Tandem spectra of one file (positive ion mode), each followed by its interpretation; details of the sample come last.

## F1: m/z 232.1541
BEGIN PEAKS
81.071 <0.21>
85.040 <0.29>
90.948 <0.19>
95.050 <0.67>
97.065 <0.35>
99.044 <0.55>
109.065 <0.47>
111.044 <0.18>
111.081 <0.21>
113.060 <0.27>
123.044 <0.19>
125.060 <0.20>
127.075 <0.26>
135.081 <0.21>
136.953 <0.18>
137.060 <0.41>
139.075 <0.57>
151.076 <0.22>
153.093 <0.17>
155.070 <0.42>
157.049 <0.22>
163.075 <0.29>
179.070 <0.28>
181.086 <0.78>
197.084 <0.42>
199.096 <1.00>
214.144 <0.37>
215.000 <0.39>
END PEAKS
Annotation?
Ion formula probably C11H22NO4+. (p = 0.59). Elutes at 0.9 min.
Annotated peaks: 81.071 = C6H9+; 95.050 = C6H7O+; 97.065 = C6H9O+; 99.044 = C5H7O2+; 109.065 = C7H9O+; 111.044 = C6H7O2+; 111.081 = C7H11O+; 113.060 = C6H9O2+; 123.044 = C7H7O2+; 125.060 = C7H9O2+; 127.075 = C7H11O2+; 137.060 = C8H9O2+ (loss of C3H13NO2); 139.075 = C8H11O2+ (loss of C3H11NO2); 151.076 = C9H11O2+ (loss of C2H11NO2); 155.070 = C8H11O3+ (loss of C3H11NO); 214.144 = C11H20NO3+ (loss of H2O)

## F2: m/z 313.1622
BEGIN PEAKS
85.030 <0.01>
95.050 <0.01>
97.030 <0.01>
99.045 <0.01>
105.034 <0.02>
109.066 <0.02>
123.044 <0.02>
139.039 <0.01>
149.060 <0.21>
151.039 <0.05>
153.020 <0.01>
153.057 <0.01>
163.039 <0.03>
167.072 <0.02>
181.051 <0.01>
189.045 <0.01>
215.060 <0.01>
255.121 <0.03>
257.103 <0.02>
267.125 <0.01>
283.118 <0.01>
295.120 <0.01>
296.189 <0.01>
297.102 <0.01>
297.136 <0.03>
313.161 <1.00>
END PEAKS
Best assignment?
Ion formula probably C14H26NaO6+. The call may need more than this one scan. (p = 0.64). Elutes at 0.9 min.
Annotated peaks: 105.034 = C7H5O+; 123.044 = C7H7O2+; 149.060 = C9H9O2+; 151.039 = C8H7O3+; 255.121 = C11H20NaO5+ (loss of C3H6O); 313.161 = C14H26NaO6+ precursor

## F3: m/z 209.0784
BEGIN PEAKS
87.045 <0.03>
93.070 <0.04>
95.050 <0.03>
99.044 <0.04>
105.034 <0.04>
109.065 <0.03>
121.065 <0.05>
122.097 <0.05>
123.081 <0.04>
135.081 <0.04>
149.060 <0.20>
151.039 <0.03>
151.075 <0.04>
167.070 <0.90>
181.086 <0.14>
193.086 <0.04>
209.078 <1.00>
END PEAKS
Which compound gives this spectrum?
C9H14NaO4+; most likely C9H14O4 as [M+Na]+. No structure assigned. Another ion of the same compound would help confirm this. (p = 0.88). Elutes at 0.9 min.
Annotated peaks: 93.070 = C7H9+; 99.044 = C5H7O2+; 105.034 = C7H5O+; 121.065 = C8H9O+ (loss of CH5NaO3); 149.060 = C9H9O2+ (loss of H5NaO2); 151.075 = C9H11O2+ (loss of H3NaO2); 167.070 = C9H11O3+ (loss of H3NaO); 209.078 = C9H14NaO4+ precursor

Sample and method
Source given for the study: drinking fountain
MS platform: Q Exactive
Preparation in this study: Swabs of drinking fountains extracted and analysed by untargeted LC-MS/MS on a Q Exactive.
Setting: public drinking fountain
Material: drinking fountain swab
Dataset: Wide MS Course Human Habitat Group 5
Tags: Metabolomics, Meta-metabolimcs
Accession: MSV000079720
